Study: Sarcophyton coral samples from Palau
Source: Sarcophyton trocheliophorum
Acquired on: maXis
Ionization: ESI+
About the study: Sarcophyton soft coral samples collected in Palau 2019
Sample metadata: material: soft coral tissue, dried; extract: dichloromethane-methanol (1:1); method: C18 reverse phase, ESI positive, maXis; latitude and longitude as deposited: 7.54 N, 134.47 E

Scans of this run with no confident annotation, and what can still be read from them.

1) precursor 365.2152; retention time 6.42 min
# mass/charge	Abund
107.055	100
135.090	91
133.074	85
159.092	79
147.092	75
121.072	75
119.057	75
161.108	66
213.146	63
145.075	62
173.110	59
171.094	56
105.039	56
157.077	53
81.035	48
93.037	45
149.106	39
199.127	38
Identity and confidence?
No confident formula. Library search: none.

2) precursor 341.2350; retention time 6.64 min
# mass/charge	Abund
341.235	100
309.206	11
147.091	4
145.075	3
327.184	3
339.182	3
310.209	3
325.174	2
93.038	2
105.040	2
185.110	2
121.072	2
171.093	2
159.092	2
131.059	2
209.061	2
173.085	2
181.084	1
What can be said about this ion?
No confident formula. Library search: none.

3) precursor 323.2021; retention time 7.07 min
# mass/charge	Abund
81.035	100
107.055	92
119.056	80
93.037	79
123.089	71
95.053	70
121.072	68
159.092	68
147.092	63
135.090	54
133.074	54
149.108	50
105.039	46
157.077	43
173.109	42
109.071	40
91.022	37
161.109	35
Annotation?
No confident formula. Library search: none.

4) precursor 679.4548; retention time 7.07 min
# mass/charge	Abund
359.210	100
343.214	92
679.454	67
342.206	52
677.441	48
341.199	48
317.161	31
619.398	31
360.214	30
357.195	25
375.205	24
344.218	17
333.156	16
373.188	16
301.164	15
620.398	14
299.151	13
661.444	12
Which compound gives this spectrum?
Neutral losses: H2O to 661.444. No confident formula. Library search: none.

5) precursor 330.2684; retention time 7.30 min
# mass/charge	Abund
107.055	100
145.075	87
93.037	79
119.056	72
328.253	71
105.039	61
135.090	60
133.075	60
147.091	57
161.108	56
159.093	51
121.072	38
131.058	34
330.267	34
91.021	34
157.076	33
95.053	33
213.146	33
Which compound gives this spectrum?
No confident formula. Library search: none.

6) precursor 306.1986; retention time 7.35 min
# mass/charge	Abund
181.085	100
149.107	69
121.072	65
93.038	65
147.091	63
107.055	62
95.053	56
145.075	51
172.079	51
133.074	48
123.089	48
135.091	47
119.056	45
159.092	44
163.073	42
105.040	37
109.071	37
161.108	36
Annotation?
Fragments with one fitting formula: 149.107 C9H13N2+. No confident formula. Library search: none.

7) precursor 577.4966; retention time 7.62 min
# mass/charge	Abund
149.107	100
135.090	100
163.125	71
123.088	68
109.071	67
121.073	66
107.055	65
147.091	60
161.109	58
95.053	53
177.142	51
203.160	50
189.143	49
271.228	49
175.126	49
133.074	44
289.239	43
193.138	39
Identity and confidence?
Fragments with one fitting formula: 149.107 C9H13N2+. No confident formula. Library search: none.

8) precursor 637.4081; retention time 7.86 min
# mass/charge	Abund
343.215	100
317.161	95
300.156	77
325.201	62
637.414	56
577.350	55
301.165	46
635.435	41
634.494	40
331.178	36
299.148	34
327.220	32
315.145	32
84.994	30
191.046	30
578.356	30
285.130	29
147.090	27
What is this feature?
No confident formula. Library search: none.

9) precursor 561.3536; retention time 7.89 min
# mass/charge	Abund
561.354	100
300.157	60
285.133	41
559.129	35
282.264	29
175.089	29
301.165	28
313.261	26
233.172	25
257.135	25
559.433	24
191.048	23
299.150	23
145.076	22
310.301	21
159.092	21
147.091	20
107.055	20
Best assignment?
Fragments with one fitting formula: 145.076 C9H9N2+. No confident formula. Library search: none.

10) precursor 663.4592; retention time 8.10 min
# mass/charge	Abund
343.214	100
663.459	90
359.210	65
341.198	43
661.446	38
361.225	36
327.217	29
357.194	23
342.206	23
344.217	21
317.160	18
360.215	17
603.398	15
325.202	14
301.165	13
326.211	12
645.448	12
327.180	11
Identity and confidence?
Neutral losses: H2O to 645.448. Ranked ion formulas (unconfirmed): C37H63N2O8+ (score 0.88, explains 86%). Top candidate: [M+H]+ of C37H62N2O8. If C37H63N2O8+: fragment formulas: 603.398 C34H55N2O7+, 342.206 C21H28NO3+, 327.217 C18H31O5+, 317.160 C15H25O7+. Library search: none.

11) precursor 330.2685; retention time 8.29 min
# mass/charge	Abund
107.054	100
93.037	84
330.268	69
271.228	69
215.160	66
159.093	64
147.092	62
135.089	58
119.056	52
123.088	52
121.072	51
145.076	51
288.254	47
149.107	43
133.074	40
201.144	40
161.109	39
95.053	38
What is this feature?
No confident formula. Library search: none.

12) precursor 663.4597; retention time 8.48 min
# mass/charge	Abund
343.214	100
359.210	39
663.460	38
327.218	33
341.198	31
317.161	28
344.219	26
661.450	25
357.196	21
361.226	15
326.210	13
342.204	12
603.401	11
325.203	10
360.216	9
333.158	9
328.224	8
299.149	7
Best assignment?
Ranked ion formulas (unconfirmed): C37H63N2O8+ (score 0.61, explains 94%). Top candidate: [M+H]+ of C37H62N2O8. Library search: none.

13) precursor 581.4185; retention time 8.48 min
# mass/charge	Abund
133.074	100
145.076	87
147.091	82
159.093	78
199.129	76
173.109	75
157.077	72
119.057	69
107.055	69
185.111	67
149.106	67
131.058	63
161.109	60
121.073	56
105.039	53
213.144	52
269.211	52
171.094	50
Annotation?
Fragments with one fitting formula: 145.076 C9H9N2+. No confident formula. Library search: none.

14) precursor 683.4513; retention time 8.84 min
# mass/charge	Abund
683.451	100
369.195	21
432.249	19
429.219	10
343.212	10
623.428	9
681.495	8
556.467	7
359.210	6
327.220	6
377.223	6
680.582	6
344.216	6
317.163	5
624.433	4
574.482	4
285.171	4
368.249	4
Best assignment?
Neutral losses: C2H4O2 to 623.428. No confident formula. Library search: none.

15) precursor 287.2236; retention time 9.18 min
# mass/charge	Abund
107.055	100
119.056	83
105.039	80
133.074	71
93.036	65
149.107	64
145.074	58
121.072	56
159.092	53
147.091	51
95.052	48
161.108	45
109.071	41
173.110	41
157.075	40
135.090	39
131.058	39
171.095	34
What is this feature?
Fragments with one fitting formula: 149.107 C9H13N2+. No confident formula. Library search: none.

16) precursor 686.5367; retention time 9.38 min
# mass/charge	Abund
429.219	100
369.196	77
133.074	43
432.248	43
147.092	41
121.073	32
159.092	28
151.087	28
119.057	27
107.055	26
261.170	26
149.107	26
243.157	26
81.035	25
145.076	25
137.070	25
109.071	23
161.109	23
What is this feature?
Fragments with one fitting formula: 145.076 C9H9N2+. No confident formula. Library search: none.

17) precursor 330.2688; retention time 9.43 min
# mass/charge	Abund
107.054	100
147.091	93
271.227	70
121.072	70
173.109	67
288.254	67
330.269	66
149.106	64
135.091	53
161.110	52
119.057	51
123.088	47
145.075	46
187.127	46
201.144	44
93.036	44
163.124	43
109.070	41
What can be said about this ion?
No confident formula. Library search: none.

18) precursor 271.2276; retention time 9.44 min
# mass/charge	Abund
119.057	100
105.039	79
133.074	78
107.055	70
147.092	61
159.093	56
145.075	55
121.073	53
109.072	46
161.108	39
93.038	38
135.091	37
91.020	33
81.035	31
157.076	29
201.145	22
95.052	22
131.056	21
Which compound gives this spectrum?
No confident formula. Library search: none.

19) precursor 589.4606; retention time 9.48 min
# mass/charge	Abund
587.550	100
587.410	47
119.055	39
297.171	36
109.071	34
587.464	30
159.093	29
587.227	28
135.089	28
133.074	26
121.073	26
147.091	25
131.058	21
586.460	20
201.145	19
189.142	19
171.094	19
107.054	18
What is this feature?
No confident formula. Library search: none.

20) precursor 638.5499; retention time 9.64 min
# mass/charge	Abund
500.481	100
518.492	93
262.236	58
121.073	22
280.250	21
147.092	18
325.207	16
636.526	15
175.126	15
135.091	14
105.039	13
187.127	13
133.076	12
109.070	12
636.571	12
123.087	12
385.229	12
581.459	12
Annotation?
No confident formula. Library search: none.

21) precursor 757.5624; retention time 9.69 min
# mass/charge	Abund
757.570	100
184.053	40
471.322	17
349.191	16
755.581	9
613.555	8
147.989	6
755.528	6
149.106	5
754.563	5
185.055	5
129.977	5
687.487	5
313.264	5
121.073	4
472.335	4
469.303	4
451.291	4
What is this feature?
No confident formula. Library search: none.

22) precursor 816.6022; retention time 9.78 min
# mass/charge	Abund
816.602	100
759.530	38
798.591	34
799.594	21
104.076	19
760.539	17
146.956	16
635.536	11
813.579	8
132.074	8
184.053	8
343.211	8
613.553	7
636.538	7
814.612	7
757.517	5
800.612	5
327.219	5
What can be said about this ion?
Neutral losses: H2O to 798.591, C4H8 to 760.539, C6H12O6 to 636.538. No confident formula. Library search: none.

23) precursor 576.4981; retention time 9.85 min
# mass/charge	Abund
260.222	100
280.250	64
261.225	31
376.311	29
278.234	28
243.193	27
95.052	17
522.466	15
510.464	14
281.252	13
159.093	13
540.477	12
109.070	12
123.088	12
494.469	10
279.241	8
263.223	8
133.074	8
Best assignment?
Neutral losses: 2 H2O to 540.477, 3 H2O to 522.466. No confident formula. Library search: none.

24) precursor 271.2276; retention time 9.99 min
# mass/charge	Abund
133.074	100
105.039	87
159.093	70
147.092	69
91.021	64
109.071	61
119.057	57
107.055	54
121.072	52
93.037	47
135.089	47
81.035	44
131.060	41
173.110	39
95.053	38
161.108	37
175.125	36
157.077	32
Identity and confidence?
No confident formula. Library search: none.

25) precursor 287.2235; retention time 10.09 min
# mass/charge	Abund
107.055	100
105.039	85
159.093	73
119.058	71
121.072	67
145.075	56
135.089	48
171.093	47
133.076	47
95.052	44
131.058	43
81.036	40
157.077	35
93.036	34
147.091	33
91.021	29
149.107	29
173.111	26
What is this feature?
Fragments with one fitting formula: 149.107 C9H13N2+. No confident formula. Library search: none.
